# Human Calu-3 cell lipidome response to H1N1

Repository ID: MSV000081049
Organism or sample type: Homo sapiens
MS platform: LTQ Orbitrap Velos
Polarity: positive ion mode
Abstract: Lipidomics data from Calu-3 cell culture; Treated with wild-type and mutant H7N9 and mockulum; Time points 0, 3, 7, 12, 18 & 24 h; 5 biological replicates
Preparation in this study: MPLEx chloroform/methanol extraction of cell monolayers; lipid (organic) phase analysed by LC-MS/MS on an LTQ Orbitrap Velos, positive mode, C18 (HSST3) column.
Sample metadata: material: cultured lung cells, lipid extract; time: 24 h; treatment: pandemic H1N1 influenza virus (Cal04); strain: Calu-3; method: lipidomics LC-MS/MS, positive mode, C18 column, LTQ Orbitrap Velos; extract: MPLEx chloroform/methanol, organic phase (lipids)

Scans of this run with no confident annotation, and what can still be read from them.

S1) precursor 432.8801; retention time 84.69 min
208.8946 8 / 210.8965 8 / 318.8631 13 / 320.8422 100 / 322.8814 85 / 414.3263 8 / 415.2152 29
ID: Reads as inorganic or metal-containing ion. This scan alone may not settle the call. (p = 0.78)

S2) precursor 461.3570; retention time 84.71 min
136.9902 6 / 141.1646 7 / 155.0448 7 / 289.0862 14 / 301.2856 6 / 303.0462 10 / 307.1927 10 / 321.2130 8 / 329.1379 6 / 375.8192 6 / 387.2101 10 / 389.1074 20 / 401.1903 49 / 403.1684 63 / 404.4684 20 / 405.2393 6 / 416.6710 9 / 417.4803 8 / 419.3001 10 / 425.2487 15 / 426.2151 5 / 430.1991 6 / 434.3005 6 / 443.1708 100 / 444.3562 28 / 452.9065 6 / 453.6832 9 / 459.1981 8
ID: Small ions: 155.0448 C6H7N2O3+, 141.1646 C10H21+.

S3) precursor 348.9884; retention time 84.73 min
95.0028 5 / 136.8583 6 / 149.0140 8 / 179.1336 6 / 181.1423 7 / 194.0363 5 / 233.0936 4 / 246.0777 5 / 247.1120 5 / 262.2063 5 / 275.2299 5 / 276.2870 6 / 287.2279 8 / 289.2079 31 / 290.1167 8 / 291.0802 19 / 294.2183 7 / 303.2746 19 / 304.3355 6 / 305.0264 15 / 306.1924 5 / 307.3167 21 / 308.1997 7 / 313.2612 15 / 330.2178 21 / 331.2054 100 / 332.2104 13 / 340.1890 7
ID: Reads as inorganic or metal-containing ion. This scan alone may not settle the call. (p = 0.78)

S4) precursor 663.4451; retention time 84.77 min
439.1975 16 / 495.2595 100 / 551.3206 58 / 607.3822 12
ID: Precursor loses C4H8 to 607.3822. Candidate ion formulas, none certain: C38H63O9+ 0.31.

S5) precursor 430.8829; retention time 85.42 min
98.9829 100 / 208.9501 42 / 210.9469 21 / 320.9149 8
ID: Reads as inorganic or metal-containing ion. (p = 0.80)

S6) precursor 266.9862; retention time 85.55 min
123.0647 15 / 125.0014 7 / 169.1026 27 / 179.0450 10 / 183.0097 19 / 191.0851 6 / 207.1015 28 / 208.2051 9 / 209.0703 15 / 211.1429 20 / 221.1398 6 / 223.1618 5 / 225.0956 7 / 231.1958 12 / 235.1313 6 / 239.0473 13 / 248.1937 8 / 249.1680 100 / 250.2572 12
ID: Reads as inorganic or metal-containing ion. This scan alone may not settle the call. (p = 0.78)

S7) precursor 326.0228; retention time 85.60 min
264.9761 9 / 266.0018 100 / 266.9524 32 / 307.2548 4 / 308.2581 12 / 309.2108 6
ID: Reads as inorganic or metal-containing ion. This scan alone may not settle the call. (p = 0.78)

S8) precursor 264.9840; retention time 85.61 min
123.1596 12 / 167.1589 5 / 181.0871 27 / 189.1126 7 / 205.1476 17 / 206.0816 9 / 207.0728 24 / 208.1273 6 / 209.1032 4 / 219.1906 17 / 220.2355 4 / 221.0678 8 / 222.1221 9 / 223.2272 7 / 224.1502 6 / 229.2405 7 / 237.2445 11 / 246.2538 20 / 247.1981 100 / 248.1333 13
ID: Reads as inorganic or metal-containing ion. This scan alone may not settle the call. (p = 0.78)

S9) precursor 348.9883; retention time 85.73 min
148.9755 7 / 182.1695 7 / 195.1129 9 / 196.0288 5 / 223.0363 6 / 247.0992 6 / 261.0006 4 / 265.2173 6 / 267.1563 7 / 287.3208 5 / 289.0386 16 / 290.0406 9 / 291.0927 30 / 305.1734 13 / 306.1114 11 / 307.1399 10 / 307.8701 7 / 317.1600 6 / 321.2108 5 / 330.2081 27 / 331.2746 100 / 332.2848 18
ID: Reads as inorganic or metal-containing ion. This scan alone may not settle the call. (p = 0.78)

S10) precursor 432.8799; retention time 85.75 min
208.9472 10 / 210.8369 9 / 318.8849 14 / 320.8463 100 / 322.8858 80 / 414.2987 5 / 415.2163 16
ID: Reads as inorganic or metal-containing ion. This scan alone may not settle the call. (p = 0.76)

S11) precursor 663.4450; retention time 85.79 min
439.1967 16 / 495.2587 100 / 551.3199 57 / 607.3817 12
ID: Precursor loses C4H8 to 607.3817. Candidate ion formulas, none certain: C38H63O9+ 0.29.

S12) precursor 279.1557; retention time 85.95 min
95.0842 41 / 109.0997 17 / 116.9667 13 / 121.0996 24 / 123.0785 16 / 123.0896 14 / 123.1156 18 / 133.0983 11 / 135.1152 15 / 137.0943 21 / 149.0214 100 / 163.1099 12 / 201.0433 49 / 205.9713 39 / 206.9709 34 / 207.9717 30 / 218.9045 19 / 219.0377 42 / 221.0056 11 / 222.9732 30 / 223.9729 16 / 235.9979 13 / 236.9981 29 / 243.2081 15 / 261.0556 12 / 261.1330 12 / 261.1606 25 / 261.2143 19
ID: Precursor loses C6H10O4 to 133.0983.

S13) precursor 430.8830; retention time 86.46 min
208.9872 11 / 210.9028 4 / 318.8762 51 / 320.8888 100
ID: Reads as inorganic or metal-containing ion. This scan alone may not settle the call. (p = 0.78)

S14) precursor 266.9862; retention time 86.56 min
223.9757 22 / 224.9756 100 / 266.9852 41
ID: Reads as inorganic or metal-containing ion. (p = 0.80)

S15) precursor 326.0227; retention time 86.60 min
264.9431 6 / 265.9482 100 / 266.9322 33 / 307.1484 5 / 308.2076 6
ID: Reads as inorganic or metal-containing ion. This scan alone may not settle the call. (p = 0.78)

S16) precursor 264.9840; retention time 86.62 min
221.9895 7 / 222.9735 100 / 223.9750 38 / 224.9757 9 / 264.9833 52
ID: Reads as inorganic or metal-containing ion. (p = 0.80)

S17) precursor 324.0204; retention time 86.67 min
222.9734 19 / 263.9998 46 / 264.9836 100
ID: Reads as inorganic or metal-containing ion. This scan alone may not settle the call. (p = 0.76)

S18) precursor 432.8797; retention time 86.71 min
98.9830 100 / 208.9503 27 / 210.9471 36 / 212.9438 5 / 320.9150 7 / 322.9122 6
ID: Reads as inorganic or metal-containing ion. (p = 0.80)

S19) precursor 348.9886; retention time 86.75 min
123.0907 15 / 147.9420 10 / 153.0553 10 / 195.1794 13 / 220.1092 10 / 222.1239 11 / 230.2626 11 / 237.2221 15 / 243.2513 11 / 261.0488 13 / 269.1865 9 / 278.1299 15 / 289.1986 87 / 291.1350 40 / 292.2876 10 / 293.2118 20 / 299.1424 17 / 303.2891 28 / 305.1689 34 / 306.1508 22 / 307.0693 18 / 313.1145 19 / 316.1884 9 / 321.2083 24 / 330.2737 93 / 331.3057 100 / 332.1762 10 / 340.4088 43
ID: Reads as inorganic or metal-containing ion. This scan alone may not settle the call. (p = 0.78)
